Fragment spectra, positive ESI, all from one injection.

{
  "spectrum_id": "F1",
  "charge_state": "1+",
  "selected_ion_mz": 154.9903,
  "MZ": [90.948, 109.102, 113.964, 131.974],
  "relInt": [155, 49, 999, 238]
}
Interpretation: Reads as iron adduct ion (FeC4H7N2O+). (p = 0.92). tR 2.4 min.

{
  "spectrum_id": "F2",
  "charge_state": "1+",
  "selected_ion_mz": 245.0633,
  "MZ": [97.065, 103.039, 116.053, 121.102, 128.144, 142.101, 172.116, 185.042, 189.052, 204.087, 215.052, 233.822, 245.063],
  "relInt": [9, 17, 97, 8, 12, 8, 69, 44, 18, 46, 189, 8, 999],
  "label": ["C6H9O+ (C2H5NaO6 lost)", "C4H7O3+ (C4H7NaO4 lost)", "", "", "", "", "", "C6H10NaO5+ (C2H4O2 lost)", "", "", "C7H12NaO6+ (CH2O lost)", "", "C8H14NaO7+ (precursor)"]
}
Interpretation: Ion formula probably C8H14NaO7+. (p = 0.53). tR 3.6 min.
Ranked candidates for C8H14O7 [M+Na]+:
  acetyloxymethoxymethoxymethoxymethyl acetate, CC(=O)OCOCOCOCOC(C)=O: 9%
  O=C(CCOCCC(=O)OCO)OCO (in silico): 7%
  other: 84%

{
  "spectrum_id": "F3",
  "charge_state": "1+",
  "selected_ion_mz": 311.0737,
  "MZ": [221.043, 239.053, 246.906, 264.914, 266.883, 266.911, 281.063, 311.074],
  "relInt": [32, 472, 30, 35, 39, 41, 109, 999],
  "label": ["C9H10NaO5+ (C3H6O3 lost)", "C9H12NaO6+ (C3H4O2 lost)", "", "", "", "", "C11H14NaO7+ (CH2O lost)", "C12H16NaO8+ (precursor)"]
}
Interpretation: C12H16NaO8+; most likely C12H16O8 as [M+Na]+. No structure assigned. (p = 0.78). tR 4.9 min.

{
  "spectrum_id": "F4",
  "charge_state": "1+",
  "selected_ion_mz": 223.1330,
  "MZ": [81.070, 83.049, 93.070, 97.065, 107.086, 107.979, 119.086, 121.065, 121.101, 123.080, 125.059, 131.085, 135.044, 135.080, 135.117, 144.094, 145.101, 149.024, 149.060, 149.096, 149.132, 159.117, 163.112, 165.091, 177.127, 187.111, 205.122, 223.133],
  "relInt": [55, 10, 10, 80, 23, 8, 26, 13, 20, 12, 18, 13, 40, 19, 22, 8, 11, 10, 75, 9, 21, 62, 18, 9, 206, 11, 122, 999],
  "label": ["C6H9+ (C7H10O3 lost)", "C5H7O+ (C8H12O2 lost)", "C7H9+ (C6H10O3 lost)", "C6H9O+ (C7H10O2 lost)", "C8H11+ (C5H8O3 lost)", "", "C9H11+ (C4H8O3 lost)", "C8H9O+ (C5H10O2 lost)", "C9H13+ (C4H6O3 lost)", "C8H11O+ (C5H8O2 lost)", "C7H9O2+ (C6H10O lost)", "C10H11+ (C3H8O3 lost)", "C8H7O2+ (C5H12O lost)", "C9H11O+ (C4H8O2 lost)", "C10H15+ (C3H4O3 lost)", "", "C11H13+ (C2H6O3 lost)", "", "C9H9O2+ (C4H10O lost)", "C10H13O+ (C3H6O2 lost)", "C11H17+ (C2H2O3 lost)", "C12H15+ (CH2O2 + H2O lost)", "C11H15O+ (C2H4O2 lost)", "C10H13O2+ (C3H6O lost)", "C12H17O+ (CH2O2 lost)", "C13H15O+ (2 H2O lost)", "C13H17O2+ (H2O lost)", "C13H19O3+ (precursor)"]
}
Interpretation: Ion formula probably C13H19O3+. The call may need more than this one scan. (p = 0.76). tR 5.2 min.

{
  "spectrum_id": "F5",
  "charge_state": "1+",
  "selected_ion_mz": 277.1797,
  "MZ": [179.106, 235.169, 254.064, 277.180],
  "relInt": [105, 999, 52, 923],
  "label": ["", "C15H23O2+ (C2H2O lost)", "", "C17H25O3+ (precursor)"]
}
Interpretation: Ion formula probably C17H25O3+. (p = 0.81). tR 5.2 min.

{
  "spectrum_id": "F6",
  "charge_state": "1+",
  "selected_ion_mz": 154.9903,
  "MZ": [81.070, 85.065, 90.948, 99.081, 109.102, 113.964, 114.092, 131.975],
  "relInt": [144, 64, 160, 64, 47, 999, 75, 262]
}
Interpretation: Reads as iron adduct ion (FeC4H7N2O+). (p = 0.92). tR 5.6 min.

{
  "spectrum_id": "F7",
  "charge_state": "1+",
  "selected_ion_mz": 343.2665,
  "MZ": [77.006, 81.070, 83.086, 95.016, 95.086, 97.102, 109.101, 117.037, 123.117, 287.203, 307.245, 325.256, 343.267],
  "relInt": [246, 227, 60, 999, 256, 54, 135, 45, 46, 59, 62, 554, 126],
  "label": ["C2H5OS+", "C6H9+", "C6H11+", "C2H7O2S+", "C7H11+", "C7H13+", "C8H13+", "C5H9OS+", "C9H15+", "", "", "", "C20H39O2S+ (precursor)"]
}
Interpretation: C20H39O2S+; most likely C20H38O2S as [M+H]+. No structure assigned. (p = 0.76). tR 5.6 min.
Ranked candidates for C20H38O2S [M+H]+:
  CCCCCC=CCC=CCCCCCCCCS(=O)CCO (in silico): 18%
  other: 82%

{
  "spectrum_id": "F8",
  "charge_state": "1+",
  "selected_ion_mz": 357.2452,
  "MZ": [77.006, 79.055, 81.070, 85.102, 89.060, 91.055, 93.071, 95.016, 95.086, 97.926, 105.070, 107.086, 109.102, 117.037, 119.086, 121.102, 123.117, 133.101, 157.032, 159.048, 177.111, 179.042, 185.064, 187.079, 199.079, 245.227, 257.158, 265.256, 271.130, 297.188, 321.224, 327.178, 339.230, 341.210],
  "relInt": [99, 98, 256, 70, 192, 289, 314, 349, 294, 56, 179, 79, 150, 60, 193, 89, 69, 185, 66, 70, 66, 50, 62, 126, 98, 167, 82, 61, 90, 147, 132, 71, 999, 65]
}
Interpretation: Losses from the precursor: 2 H2O to 321.224. By mass alone: 133.101 C10H13+, 123.117 C9H15+, 121.102 C9H13+, 119.086 C9H11+, 109.102 C8H13+, 107.086 C8H11+, 105.070 C8H9+, 95.086 C7H11+, 93.071 C7H9+, 91.055 C7H7+, 89.060 C4H9O2+, 85.102 C6H13+, 81.070 C6H9+, 79.055 C6H7+. tR 5.6 min.

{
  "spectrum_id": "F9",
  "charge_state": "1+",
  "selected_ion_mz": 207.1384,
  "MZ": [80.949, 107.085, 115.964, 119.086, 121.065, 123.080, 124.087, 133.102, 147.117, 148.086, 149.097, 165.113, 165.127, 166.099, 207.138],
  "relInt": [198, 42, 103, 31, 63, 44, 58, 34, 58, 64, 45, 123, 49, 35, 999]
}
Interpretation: Ion formula probably C13H19O2+. The call may need more than this one scan. tR 5.7 min.

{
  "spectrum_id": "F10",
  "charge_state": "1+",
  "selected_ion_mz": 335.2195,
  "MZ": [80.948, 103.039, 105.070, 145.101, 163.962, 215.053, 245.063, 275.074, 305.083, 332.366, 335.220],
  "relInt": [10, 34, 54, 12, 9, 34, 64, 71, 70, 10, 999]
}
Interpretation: By mass alone: 105.070 C8H9+, 103.039 C4H7O3+. tR 5.7 min.

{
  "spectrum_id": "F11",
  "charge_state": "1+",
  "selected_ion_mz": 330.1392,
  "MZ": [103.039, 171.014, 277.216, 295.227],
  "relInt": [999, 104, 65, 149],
  "label": ["C4H7O3+", "C3H7O8+ (C8H17NO2 lost)", "", ""]
}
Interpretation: C11H24NO10+; most likely C11H20O10 as [M+NH4]+. No structure assigned. Another ion of the same compound would help confirm this. (p = 0.73). tR 5.7 min.

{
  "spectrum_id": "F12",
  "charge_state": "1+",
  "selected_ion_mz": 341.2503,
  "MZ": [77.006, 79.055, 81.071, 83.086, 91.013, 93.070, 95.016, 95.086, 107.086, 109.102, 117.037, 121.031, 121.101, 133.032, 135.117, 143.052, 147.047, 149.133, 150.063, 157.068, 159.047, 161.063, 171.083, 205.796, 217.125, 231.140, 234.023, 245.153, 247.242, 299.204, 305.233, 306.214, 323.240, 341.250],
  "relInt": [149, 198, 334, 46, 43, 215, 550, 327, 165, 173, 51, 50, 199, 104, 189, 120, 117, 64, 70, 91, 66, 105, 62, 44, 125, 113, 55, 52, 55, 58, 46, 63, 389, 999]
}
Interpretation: Losses from the precursor: H2O to 323.240, C3H6 to 299.204. Ranked ion formulas (unconfirmed): C20H37O2S+ (score 0.51, explains 74%). If C20H37O2S+: peaks explained: 323.240 C20H35OS+, 299.204 C17H31O2S+, 247.242 C18H31+, 217.125 C11H21O2S+, 161.063 C7H13O2S+, 157.068 C8H13OS+, 149.133 C11H17+, 147.047 C6H11O2S+, 143.052 C7H11OS+, 135.117 C10H15+, 133.032 C5H9O2S+, 121.101 C9H13+, 117.037 C5H9OS+, 109.102 C8H13+, 107.086 C8H11+, 95.086 C7H11+, 95.016 C2H7O2S+, 93.070 C7H9+, 83.086 C6H11+, 81.071 C6H9+, 79.055 C6H7+, 77.006 C2H5OS+. tR 5.8 min.

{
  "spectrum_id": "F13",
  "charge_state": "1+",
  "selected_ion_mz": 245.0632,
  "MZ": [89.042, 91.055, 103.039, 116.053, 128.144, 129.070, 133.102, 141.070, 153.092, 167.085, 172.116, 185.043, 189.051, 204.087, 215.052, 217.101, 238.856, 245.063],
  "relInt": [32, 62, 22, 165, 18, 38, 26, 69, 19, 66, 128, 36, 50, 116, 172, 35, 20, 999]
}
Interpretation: Losses from the precursor: CH2O to 215.052, C2H4O2 to 185.043. By mass alone: 141.070 C11H9+, 129.070 C10H9+, 103.039 C4H7O3+, 91.055 C7H7+. tR 5.8 min.

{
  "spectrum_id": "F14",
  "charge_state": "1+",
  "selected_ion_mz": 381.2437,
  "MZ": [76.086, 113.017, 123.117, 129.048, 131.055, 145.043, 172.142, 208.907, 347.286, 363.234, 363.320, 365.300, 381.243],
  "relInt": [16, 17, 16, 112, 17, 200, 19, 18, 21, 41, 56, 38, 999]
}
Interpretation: Losses from the precursor: H2O to 363.234. By mass alone: 123.117 C9H15+. tR 5.8 min.

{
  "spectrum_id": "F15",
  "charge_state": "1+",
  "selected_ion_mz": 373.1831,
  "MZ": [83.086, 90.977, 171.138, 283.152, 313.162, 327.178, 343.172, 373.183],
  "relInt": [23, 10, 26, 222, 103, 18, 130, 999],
  "label": ["C6H11+", "", "C10H19O2+", "C13H24NaO5+ (C3H6O3 lost)", "C14H26NaO6+ (C2H4O2 lost)", "C15H28NaO6+ (CH2O2 lost)", "C15H28NaO7+ (CH2O lost)", "C16H30NaO8+ (precursor)"]
}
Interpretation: C16H30NaO8+; most likely C16H30O8 as [M+Na]+. No structure assigned. (p = 0.82). tR 5.8 min.

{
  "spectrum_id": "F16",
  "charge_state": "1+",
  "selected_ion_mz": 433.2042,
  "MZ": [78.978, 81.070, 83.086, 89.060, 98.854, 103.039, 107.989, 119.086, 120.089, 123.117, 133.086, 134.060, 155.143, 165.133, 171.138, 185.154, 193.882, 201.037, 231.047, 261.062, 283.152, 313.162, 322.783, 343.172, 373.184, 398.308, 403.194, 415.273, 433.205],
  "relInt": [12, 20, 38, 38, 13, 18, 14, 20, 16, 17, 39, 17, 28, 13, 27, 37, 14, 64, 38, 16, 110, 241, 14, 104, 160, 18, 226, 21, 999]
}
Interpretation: Losses from the precursor: CH2O to 403.194, C2H4O2 to 373.184. By mass alone: 133.086 C6H13O3+, 123.117 C9H15+, 119.086 C9H11+, 103.039 C4H7O3+, 89.060 C4H9O2+, 83.086 C6H11+, 81.070 C6H9+. tR 5.8 min.

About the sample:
MS platform: Q Exactive
This injection: run type: blank
Project: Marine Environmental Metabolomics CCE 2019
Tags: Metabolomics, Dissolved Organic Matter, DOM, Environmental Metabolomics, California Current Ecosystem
